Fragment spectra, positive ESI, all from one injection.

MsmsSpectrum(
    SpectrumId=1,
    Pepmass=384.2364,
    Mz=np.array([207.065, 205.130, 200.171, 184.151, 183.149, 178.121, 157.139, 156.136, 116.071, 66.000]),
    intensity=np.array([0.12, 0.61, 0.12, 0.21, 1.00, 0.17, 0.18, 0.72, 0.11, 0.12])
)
Small ions: 116.071 C5H10NO2+. Formula: undetermined. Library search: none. Elutes at 230 s.

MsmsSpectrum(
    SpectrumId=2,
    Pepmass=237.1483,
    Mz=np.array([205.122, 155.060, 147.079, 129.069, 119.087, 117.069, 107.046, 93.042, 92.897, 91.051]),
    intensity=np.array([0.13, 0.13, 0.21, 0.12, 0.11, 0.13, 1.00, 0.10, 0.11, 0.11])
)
C14H21O3+; most likely C14H20O3 as [M+H]+. No structure assigned. Much of the strong signal is not assigned to this ion. Elutes at 449 s.

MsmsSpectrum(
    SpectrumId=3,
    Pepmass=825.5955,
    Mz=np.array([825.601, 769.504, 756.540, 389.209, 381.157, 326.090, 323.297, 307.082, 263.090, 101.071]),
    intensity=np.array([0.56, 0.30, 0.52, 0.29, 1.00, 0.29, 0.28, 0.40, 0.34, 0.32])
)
Small ions: 101.071 C4H9N2O+. Formula: undetermined. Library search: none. Elutes at 694 s.

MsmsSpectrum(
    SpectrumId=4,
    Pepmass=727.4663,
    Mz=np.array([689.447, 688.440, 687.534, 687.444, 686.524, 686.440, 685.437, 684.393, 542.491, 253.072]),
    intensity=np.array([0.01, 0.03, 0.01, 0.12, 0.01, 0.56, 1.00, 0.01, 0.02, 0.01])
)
Tentative composition C41H69NaO7P+. This ion alone may not settle the call. Much of the strong signal is not assigned to this ion. Elutes at 782 s.

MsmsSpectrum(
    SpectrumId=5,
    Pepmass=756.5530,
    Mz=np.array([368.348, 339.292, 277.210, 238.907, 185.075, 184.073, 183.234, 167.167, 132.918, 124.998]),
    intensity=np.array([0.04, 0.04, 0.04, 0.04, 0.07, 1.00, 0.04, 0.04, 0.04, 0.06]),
    assignment=["", "", "", "", "", "", "", "", "", "C2H6O4P+"]
)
Likely the lipid PC 34:3 (C42H78NO8P, [M+H]+). Confidence 0.74. Elutes at 801 s.

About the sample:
Source given for the study: Homo sapiens
Acquired on: maXis
Preparation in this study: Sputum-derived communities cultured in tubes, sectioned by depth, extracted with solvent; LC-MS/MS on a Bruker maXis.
Treatment: untreated
Material: sputum culture section
Dataset: 3D WinCF Tubes
Accession: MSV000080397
